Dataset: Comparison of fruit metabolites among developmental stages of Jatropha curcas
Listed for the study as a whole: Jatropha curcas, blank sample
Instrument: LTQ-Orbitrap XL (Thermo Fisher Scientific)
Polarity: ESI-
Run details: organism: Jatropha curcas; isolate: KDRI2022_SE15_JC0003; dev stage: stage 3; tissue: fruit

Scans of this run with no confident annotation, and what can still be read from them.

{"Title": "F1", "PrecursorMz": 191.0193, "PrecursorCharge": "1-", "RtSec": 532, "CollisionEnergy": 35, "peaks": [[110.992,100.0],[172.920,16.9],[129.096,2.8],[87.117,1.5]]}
Ion formula C6H7O7-; adduct and structure open. A better scan would help confirm this. (p = 0.95).
Peak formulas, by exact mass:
110.992 CH3O6- loss of C5H4O
Possible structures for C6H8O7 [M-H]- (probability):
26% Citric acid, O=C(O)CC(O)(CC(=O)O)C(=O)O
4% Glucaro-1,4-lactone, O=C1OC(C(O)C(=O)O)C(O)C1O
70% something else

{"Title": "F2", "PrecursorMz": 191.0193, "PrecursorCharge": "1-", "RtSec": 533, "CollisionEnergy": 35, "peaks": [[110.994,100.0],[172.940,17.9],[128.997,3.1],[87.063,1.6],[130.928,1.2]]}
Best ion formula, uncertain: C6H7O7-. (p = 0.63).
Peak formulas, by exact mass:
110.994 CH3O6- loss of C5H4O
Possible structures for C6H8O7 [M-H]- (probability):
13% Citric acid, O=C(O)CC(O)(CC(=O)O)C(=O)O
87% something else

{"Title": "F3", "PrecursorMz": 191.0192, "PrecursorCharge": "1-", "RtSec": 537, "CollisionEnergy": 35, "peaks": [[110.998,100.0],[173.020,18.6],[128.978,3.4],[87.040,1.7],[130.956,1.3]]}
Best ion formula, uncertain: C6H7O7-. A better scan would help confirm this. Some main peaks are unassigned, so the spectrum may be mixed.

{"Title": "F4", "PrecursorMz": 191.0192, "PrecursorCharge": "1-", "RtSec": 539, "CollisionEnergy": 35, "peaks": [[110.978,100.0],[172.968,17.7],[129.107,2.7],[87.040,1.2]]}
Best ion formula, uncertain: C6H7O7-. A better scan would help confirm this. Some main peaks are unassigned, so the spectrum may be mixed.

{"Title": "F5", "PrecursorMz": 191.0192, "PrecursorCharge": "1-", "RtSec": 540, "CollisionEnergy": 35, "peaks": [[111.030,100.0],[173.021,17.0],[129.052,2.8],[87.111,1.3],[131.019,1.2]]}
Best ion formula, uncertain: C6H7O7-. A better scan would help confirm this.

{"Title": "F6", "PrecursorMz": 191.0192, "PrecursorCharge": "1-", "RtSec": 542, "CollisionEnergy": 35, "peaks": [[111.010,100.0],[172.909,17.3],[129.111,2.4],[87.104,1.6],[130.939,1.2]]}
[M-H]- of C6H8O7; a weak lead is Citric acid, O=C(O)CC(O)(CC(=O)O)C(=O)O or something close to it. (p = 0.62).
Peak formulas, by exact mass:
111.010 C5H3O3- loss of CH4O4
Possible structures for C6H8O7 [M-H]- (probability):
32% Citric acid, O=C(O)CC(O)(CC(=O)O)C(=O)O
4% Glucaro-1,4-lactone, O=C1OC(C(O)C(=O)O)C(O)C1O
64% something else

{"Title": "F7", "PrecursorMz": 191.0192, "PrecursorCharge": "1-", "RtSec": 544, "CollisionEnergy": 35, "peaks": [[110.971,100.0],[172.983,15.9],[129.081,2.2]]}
Best ion formula, uncertain: C6H7O7-. A better scan would help confirm this. Some main peaks are unassigned, so the spectrum may be mixed.

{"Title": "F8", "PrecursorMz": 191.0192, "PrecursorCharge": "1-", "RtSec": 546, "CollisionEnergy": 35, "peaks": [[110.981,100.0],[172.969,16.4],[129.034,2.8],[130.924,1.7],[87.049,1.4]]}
Likely inorganic or metal-containing ion. (p = 0.65)

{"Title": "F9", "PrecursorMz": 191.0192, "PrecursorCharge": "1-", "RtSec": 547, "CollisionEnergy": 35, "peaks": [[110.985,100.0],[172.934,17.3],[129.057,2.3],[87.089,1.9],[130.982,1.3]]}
Best ion formula, uncertain: C6H7O7-. A better scan would help confirm this. Some main peaks are unassigned, so the spectrum may be mixed.

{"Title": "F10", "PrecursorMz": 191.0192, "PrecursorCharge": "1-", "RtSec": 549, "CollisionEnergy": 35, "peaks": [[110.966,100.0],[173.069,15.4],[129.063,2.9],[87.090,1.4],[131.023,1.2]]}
Best ion formula, uncertain: C6H7O7-. A better scan would help confirm this. Some main peaks are unassigned, so the spectrum may be mixed.

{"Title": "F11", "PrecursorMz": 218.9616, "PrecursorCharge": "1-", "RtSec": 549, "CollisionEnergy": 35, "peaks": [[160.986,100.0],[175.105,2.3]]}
Best ion formula, uncertain: C8H5Cl2O3-. A better scan would help confirm this. Some main peaks are unassigned, so the spectrum may be mixed.

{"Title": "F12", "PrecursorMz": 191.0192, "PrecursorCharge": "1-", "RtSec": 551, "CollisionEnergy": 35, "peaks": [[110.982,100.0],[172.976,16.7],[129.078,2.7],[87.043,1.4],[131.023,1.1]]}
Likely inorganic or metal-containing ion. (p = 0.65)

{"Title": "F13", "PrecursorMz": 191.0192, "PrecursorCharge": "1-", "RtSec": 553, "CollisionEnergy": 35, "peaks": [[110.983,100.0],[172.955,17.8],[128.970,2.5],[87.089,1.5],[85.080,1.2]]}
Best ion formula, uncertain: C6H7O7-. A better scan would help confirm this. Some main peaks are unassigned, so the spectrum may be mixed.

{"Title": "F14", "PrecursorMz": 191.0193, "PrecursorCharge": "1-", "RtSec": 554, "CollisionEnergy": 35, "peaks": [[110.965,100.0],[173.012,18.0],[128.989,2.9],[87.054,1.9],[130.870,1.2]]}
Best ion formula, uncertain: C6H7O7-. A better scan would help confirm this. Some main peaks are unassigned, so the spectrum may be mixed.

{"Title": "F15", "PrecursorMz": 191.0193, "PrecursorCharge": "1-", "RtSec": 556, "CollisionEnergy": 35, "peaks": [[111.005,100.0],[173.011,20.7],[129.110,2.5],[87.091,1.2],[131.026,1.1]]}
Best ion formula, uncertain: C6H7O7-. Some main peaks are unassigned, so the spectrum may be mixed.
